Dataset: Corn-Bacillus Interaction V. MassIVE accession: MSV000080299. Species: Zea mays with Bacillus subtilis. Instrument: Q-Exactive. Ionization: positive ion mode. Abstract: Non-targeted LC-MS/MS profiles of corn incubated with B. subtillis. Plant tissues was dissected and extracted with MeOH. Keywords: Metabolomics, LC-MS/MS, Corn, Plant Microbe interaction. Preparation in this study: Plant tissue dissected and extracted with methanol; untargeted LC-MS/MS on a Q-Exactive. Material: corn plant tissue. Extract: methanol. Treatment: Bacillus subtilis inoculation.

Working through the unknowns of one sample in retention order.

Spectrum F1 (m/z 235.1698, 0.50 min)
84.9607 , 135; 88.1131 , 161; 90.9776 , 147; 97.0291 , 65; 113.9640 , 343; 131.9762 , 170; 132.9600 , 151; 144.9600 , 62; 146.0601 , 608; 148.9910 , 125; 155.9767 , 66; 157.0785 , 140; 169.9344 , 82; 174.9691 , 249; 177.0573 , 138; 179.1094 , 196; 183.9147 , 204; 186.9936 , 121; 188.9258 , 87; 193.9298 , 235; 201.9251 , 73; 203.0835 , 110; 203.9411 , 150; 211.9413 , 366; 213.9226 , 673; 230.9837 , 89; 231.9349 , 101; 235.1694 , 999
Ion formula probably C15H23O2+. Some main peaks are unassigned, so the spectrum may be mixed.

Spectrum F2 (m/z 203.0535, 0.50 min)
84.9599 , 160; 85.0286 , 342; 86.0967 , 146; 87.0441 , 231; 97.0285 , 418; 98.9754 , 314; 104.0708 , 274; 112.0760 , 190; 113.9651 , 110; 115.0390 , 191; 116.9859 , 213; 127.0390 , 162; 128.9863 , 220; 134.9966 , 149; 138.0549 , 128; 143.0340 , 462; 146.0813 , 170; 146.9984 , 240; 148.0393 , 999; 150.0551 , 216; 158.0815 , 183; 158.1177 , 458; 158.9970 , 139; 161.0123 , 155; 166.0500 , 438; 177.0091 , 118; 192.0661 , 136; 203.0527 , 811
Low-mass fragments fit 127.0390 C6H7O3+, 115.0390 C5H7O3+, 97.0285 C5H5O2+, 87.0441 C4H7O2+, 85.0286 C4H5O2+.

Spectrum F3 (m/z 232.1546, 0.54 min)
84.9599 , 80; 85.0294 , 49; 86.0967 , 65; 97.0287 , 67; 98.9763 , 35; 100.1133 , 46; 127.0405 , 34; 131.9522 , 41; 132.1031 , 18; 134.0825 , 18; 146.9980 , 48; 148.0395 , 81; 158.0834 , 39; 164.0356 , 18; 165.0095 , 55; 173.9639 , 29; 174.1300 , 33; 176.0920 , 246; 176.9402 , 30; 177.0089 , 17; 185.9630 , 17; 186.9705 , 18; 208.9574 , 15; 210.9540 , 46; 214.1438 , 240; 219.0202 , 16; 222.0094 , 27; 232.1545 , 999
The ion is C11H22NO4+. A better scan would help confirm this.

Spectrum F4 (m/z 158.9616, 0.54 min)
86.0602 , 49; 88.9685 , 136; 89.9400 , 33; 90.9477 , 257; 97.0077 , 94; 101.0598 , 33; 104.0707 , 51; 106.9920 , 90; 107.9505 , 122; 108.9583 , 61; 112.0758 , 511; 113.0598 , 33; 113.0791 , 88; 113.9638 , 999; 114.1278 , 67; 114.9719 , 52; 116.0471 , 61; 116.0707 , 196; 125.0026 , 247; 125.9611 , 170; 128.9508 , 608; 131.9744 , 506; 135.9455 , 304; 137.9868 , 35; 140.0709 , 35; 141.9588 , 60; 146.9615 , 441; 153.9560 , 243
Reads as inorganic or metal-containing ion.

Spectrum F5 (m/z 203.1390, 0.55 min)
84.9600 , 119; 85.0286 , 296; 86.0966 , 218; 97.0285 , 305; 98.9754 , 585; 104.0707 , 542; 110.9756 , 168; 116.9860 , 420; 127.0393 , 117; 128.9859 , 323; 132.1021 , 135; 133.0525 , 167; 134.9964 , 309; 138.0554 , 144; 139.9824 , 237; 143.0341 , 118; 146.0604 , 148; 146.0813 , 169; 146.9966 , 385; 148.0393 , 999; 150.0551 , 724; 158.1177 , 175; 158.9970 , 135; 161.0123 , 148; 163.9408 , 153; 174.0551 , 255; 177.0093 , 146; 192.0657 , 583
The ion is C9H19N2O3+. A better scan would help confirm this. Some main peaks are unassigned, so the spectrum may be mixed.

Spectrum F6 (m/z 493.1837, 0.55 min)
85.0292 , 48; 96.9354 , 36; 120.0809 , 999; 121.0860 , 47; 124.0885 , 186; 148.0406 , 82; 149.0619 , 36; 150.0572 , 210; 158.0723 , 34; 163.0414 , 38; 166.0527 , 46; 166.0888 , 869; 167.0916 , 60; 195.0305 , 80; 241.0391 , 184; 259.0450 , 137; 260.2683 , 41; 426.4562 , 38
Low-mass fragments fit 120.0809 C8H10N+.

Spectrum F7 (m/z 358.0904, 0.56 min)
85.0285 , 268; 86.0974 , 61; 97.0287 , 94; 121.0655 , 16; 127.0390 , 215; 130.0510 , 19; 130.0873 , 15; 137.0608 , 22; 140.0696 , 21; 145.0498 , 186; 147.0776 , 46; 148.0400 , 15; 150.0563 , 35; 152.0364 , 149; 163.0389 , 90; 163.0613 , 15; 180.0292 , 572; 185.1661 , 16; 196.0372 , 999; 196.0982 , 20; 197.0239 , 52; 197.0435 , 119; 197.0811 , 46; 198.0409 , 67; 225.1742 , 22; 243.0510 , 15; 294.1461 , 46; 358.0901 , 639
Neutral losses: C6H10O5 to 196.0372. Low-mass fragments fit 127.0390 C6H7O3+, 97.0287 C5H5O2+, 85.0285 C4H5O2+.

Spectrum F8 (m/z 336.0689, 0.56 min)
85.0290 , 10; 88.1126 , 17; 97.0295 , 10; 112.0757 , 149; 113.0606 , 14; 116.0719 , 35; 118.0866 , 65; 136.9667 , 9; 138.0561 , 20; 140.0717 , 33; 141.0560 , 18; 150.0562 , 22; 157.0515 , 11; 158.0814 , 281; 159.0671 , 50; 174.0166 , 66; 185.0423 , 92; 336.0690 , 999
Ion formula probably C13H15NNaO8+.

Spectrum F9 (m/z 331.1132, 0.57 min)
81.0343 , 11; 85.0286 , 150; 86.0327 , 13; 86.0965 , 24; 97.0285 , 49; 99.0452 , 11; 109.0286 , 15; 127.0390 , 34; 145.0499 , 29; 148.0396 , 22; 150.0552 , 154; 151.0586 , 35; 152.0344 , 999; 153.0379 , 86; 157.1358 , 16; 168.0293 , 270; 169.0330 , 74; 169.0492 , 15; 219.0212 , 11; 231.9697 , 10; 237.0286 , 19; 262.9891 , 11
Ion C13H19N2O8+, likely [M+NH4]+ of C13H15NO8; structure open.

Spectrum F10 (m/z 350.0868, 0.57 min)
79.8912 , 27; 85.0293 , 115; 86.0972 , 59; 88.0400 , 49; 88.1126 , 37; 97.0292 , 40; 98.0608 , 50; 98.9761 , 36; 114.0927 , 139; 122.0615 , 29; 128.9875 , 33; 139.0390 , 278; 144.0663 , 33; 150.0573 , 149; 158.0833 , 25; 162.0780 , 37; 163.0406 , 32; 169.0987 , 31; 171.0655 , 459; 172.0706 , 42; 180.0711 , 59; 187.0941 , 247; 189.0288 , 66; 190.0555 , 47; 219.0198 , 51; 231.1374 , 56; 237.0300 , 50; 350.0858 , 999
Ion formula probably C14H17NNaO8+. Another ion of the same compound would help confirm this.

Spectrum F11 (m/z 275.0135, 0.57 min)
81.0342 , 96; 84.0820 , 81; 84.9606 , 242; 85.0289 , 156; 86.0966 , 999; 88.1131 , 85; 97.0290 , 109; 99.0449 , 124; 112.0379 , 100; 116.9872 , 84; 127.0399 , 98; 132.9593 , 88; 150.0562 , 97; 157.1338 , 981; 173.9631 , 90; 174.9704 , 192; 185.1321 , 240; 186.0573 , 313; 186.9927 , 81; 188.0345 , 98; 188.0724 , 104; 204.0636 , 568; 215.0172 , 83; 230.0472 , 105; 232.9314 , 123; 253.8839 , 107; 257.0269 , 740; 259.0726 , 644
Not annotated.

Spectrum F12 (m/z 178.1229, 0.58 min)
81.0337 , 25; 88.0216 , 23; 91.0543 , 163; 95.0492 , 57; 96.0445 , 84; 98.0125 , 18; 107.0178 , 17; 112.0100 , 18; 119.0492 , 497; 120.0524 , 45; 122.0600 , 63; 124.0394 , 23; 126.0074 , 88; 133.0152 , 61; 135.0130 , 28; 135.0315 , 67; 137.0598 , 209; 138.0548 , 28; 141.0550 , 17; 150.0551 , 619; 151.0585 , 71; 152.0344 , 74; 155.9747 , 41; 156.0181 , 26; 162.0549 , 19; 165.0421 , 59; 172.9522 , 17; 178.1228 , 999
Ion formula probably C11H16NO+.

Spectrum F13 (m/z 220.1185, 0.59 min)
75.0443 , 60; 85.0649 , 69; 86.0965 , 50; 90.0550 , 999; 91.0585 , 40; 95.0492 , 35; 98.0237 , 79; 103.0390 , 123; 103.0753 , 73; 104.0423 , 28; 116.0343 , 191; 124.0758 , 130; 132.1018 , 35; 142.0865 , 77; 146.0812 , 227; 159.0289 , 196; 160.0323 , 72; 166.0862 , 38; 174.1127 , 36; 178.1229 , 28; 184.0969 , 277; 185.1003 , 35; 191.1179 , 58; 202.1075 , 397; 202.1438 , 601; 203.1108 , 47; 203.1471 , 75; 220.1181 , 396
Likely pantothenic acid, CC(C)(CO)C(O)C(=O)NCCC(=O)O (C9H17NO5, [M+H]+).
Possible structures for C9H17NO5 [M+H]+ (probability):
  pantothenic acid, CC(C)(CO)C(O)C(=O)NCCC(=O)O: 83%
  something else: 17%

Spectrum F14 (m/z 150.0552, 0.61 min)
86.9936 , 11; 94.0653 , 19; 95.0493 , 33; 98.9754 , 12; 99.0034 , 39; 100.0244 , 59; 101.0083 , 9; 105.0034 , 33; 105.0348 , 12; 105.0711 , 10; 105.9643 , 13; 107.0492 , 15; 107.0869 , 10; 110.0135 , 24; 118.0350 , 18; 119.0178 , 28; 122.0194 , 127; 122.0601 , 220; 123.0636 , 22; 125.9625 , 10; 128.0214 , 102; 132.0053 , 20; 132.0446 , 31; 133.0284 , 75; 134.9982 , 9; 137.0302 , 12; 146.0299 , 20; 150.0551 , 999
Fragment formulas: 133.0284 C8H5O2+, 132.0446 C8H6NO+, 122.0601 C7H8NO+, 95.0493 C6H7O+. Ion C8H8NO2+, likely [M+H]+ of C8H7NO2; structure open.

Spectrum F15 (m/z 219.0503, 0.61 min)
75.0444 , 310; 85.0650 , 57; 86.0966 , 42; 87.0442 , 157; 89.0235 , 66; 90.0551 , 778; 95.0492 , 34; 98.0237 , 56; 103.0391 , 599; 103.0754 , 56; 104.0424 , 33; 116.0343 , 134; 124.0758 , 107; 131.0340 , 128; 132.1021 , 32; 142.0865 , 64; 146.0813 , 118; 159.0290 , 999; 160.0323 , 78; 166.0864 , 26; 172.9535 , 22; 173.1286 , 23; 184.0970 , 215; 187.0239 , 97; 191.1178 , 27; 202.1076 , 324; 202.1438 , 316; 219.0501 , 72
Ion C8H11O7+, likely [M+H]+ of C8H10O7; structure open. A better scan would help confirm this.

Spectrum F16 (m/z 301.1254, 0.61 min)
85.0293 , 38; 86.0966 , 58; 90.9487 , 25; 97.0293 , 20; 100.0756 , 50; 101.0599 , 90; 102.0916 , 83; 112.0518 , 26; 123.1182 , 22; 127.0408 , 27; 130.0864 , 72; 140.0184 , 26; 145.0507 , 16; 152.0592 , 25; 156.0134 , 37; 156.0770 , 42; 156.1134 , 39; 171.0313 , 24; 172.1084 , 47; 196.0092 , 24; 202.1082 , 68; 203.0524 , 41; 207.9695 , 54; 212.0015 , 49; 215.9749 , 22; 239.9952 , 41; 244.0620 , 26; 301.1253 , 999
Low-mass fragments fit 130.0864 C6H12NO2+, 102.0916 C5H12NO+, 101.0599 C5H9O2+, 100.0756 C5H10NO+, 86.0966 C5H12N+.

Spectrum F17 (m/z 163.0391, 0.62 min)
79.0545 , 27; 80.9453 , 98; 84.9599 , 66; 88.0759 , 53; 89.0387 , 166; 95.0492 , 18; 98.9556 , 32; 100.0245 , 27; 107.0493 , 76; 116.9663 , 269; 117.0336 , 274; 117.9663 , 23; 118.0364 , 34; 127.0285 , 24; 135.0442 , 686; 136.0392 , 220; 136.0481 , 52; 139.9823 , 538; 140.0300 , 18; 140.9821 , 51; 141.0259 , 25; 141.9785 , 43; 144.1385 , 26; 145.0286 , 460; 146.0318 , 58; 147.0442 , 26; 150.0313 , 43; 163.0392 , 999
Peaks explained: 145.0286 C9H5O2+, 135.0442 C8H7O2+, 117.0336 C8H5O+. Ion formula probably C9H7O3+.
Possible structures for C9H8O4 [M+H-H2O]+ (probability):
  Caffeic acid, O=C(O)C=Cc1ccc(O)c(O)c1: 30%
  something else: 70%

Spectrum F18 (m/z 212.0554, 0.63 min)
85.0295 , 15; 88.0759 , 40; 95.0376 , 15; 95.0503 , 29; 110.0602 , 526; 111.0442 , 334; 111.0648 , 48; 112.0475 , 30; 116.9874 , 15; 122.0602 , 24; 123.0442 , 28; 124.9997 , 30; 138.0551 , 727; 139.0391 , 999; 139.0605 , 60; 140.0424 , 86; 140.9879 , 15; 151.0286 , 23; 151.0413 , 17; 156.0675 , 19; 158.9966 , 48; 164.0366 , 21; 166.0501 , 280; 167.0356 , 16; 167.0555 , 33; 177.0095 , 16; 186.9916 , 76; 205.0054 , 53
Main product ions: 139.0391 C7H7O3+, 138.0551 C7H8NO2+, 110.0602 C6H8NO+. Likely DIMBOA, COc1ccc2c(c1)OC(O)C(=O)N2O (C9H9NO5, [M+H]+).
Possible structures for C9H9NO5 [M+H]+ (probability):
  DIMBOA, COc1ccc2c(c1)OC(O)C(=O)N2O: 74%
  2,5-dihydroxy-7-methoxy-4H-1,4-benzoxazin-3-one, COc1cc(O)c2c(c1)OC(O)C(=O)N2: 3%
  something else: 23%

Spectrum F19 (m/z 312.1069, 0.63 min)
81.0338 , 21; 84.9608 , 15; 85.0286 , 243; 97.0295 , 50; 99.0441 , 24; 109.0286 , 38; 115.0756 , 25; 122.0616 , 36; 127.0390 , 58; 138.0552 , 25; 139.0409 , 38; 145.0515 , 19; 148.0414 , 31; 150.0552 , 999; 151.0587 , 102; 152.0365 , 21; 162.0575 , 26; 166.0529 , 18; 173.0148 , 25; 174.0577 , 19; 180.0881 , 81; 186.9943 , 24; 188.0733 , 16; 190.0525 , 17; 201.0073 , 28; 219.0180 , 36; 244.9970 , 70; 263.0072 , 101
Assigned ions: 150.0552 C8H8NO2+, 85.0286 C4H5O2+. Ion formula probably C14H18NO7+.
